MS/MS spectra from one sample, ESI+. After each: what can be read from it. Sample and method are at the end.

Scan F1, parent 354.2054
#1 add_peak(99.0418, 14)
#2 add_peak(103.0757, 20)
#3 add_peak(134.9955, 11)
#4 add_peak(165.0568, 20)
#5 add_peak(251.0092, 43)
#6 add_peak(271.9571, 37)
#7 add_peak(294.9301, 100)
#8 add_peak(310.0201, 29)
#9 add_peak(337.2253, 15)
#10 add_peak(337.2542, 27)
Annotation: Ion formula probably C22H28NO3+. Eluted at 0.5 min.

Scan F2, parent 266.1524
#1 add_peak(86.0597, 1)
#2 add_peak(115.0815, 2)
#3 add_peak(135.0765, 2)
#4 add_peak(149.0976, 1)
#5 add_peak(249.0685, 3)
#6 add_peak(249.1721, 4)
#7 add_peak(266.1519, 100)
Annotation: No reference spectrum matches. Formula: undetermined. Low-mass fragments fit 149.0976 C10H13O+, 86.0597 C4H8NO+. Eluted at 0.5 min.

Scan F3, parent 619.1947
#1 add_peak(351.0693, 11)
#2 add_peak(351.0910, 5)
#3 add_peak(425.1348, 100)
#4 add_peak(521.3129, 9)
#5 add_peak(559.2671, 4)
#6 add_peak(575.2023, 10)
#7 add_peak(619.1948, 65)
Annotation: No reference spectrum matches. Tentative formulas, best first: C25H35N2O16+ (score 0.12, explains 71%). Eluted at 0.6 min.

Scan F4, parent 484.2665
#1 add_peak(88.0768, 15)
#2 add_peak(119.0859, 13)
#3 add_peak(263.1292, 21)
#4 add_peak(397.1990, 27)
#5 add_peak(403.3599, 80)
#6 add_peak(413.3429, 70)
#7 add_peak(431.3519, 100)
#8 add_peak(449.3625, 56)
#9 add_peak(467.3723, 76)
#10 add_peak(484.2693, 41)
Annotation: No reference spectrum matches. Formula: undetermined. Low-mass fragments fit 119.0859 C9H11+, 88.0768 C4H10NO+. Eluted at 1.0 min.

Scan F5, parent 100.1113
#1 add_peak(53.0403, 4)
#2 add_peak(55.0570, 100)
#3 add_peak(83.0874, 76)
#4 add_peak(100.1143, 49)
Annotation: Ion formula probably C6H14N+. This scan alone may not settle the call. Eluted at 1.1 min.

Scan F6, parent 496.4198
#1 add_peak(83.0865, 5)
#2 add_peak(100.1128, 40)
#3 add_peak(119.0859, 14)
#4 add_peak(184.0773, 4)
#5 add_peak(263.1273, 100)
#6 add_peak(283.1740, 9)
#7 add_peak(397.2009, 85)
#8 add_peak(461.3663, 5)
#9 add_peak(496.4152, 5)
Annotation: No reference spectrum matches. Formula: undetermined. Low-mass fragments fit 119.0859 C9H11+, 100.1128 C6H14N+, 83.0865 C6H11+. Eluted at 1.1 min.

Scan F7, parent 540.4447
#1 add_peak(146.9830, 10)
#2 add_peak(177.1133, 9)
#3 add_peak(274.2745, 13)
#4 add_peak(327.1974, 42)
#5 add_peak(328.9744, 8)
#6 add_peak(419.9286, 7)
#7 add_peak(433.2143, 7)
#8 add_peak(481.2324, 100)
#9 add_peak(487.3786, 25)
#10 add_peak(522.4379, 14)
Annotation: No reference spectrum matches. Formula: undetermined. Mass differences fit H2O to 522.4379. Eluted at 1.1 min.

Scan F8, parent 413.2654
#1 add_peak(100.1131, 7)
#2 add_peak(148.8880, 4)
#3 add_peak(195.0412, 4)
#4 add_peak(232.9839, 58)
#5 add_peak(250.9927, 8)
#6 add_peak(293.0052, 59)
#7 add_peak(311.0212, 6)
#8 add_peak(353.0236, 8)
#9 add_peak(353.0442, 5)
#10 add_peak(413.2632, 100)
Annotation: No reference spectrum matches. Formula: undetermined. Low-mass fragments fit 100.1131 C6H14N+. Eluted at 1.3 min.

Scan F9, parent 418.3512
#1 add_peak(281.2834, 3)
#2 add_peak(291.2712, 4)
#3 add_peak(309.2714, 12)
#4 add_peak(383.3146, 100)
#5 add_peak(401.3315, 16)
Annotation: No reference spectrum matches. Tentative formulas, best first: C23H48NO5+ (score 0.46, explains 43%). Mass differences fit H2O + NH3 to 383.3146. Eluted at 2.0 min.

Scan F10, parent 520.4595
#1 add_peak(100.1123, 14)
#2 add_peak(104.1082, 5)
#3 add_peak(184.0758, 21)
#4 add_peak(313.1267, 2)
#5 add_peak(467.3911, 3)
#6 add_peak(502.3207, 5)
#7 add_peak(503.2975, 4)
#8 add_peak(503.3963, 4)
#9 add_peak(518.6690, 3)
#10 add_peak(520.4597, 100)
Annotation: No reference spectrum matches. Formula: undetermined. Low-mass fragments fit 104.1082 C5H14NO+, 100.1123 C6H14N+. Commonly read as 104.1082 (choline), though other structures fit. Eluted at 2.2 min.

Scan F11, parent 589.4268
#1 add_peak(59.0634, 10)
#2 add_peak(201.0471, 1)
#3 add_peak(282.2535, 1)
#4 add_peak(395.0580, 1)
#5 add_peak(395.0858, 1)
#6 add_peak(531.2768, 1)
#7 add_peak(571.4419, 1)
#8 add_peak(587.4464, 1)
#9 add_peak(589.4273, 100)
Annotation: Ion formula C30H62NaO9+; adduct and structure open. This ion alone may not settle the call. Eluted at 2.5 min.

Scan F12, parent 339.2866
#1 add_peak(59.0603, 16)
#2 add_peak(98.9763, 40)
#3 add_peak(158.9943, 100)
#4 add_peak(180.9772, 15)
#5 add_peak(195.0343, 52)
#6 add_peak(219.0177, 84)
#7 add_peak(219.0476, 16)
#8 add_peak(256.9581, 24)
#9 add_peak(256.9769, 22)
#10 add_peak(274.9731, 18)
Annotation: Ion formula probably C21H39O3+. This scan alone may not settle the call. Eluted at 3.1 min.

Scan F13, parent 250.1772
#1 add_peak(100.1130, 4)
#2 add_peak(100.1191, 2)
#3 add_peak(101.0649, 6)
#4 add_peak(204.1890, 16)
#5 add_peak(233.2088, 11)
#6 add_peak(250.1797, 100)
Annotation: Ion formula C13H25NNaO2+; adduct and structure open. This ion alone may not settle the call. Eluted at 3.4 min.

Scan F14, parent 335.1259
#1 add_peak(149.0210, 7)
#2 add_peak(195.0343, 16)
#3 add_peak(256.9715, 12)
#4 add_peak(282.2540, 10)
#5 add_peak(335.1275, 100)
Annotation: Ion formula C19H20NaO4+; adduct and structure open. This ion alone may not settle the call. Eluted at 3.6 min.

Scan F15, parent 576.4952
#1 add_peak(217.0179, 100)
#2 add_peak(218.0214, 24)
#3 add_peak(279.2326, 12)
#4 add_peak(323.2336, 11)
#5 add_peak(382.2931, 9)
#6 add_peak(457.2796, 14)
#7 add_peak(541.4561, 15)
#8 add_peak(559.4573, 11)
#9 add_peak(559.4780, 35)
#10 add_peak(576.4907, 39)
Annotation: Ion formula probably C36H66NO4+. This scan alone may not settle the call. Eluted at 3.7 min.

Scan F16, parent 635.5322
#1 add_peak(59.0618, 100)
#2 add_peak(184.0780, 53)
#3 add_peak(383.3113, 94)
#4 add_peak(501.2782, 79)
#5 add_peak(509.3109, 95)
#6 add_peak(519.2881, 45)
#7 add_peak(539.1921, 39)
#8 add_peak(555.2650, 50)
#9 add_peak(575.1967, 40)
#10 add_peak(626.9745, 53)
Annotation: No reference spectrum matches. Formula: undetermined. Eluted at 4.0 min.

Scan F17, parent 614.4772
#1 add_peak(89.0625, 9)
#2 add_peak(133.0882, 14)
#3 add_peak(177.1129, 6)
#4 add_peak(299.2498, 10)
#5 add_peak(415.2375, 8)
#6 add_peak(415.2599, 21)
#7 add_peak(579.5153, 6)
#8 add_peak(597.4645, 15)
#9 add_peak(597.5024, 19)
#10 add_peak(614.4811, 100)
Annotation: Ion formula probably C38H64NO5+. Eluted at 4.3 min.

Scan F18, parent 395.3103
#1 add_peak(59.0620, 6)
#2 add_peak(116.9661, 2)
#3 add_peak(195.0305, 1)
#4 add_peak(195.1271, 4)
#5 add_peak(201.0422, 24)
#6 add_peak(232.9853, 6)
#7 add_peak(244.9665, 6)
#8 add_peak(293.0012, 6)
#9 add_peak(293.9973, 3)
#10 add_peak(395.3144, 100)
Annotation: Ion formula probably C22H44NaO4+. This ion alone may not settle the call. Eluted at 4.3 min.

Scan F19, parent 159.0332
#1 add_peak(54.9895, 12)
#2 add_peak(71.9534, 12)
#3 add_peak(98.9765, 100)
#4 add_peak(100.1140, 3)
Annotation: Likely inorganic or metal-containing ion. Eluted at 4.4 min.

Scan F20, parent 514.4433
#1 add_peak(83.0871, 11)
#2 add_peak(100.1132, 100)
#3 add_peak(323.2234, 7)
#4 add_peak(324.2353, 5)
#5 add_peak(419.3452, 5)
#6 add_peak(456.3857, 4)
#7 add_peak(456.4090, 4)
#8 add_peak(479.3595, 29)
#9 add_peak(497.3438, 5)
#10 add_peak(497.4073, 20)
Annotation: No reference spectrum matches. Tentative formulas, best first: C30H60NO5+ (score 0.18, explains 35%). Low-mass fragments fit 100.1132 C6H14N+. Eluted at 4.5 min.

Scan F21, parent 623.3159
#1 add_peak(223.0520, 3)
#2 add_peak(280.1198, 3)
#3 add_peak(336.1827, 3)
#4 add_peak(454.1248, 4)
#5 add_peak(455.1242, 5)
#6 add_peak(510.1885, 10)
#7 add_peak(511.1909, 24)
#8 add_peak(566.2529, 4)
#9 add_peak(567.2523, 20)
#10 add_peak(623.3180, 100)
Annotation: Ion formula probably C33H51O7P2+. The selected precursor is its M+2 isotope peak. Eluted at 4.8 min.

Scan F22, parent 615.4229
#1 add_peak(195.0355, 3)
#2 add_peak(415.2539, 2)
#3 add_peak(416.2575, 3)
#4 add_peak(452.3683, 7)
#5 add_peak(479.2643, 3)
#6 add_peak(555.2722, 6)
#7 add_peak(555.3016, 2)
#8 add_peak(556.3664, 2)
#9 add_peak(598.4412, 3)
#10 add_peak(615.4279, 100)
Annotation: Ion formula C35H60NaO7+; adduct and structure open. This ion alone may not settle the call. Eluted at 5.1 min.

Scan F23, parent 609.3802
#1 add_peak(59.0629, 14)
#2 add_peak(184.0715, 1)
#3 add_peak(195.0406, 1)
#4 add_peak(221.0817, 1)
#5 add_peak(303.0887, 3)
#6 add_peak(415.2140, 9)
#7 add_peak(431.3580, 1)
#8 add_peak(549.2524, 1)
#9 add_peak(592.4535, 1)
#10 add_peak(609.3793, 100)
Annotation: Ion formula probably C36H54N2O4P+. This ion alone may not settle the call. Eluted at 5.8 min.

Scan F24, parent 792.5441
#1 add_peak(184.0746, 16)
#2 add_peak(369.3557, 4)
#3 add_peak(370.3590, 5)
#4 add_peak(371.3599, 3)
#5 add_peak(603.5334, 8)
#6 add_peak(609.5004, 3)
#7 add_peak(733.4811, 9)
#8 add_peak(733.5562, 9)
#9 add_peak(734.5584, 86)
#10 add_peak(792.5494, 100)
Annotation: Ion formula probably C43H80NNaO8P+. Eluted at 6.2 min.

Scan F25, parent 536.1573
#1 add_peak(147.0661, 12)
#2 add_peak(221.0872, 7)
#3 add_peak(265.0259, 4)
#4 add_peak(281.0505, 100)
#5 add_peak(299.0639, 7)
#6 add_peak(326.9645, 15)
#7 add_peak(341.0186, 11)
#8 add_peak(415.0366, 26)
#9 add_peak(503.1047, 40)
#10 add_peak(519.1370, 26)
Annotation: Likely siloxane background ion. Eluted at 7.0 min.

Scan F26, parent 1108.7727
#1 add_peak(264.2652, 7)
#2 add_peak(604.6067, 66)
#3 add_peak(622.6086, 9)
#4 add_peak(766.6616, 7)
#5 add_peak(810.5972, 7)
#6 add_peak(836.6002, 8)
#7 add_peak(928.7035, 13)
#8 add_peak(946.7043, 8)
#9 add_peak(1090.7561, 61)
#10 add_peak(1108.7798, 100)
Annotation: Ion formula C58H110NO18+; adduct and structure open. Eluted at 7.5 min.

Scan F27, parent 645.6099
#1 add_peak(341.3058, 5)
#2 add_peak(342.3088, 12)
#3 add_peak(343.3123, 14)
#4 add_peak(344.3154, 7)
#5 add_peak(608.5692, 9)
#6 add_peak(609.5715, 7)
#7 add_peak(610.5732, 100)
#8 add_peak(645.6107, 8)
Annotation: Likely inorganic or metal-containing ion. Eluted at 8.9 min.

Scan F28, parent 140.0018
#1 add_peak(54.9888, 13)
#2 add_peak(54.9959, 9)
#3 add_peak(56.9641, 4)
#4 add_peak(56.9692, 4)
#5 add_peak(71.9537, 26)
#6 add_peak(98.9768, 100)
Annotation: Likely inorganic or metal-containing ion. Eluted at 9.3 min.

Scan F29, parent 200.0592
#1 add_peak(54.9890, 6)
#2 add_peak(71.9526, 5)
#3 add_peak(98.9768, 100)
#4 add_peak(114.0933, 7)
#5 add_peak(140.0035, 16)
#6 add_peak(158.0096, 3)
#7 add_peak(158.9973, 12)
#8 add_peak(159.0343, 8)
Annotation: Probably not a sample metabolite as such: calcium adduct ion, CaC7H14NO3+. Eluted at 9.6 min.

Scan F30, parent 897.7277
#1 add_peak(575.5027, 65) "C37H67O4+"
#2 add_peak(576.5062, 100) "C39H69K+•"
#3 add_peak(577.5184, 16) "C37H69O4+"
#4 add_peak(578.5222, 27) "C39H71K+•"
#5 add_peak(598.4917, 22)
#6 add_peak(599.5029, 19) "C39H67O4+"
#7 add_peak(600.5059, 37)
#8 add_peak(623.5029, 19) "C36H72KO5+"
#9 add_peak(624.5063, 43)
#10 add_peak(880.7460, 57)
Annotation: Ion formula probably C55H102KO6+. Eluted at 10.2 min.

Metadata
Species: Homo sapiens
This injection: clinical group: healthy control; method: positive mode QTOF; material: fasted plasma
Data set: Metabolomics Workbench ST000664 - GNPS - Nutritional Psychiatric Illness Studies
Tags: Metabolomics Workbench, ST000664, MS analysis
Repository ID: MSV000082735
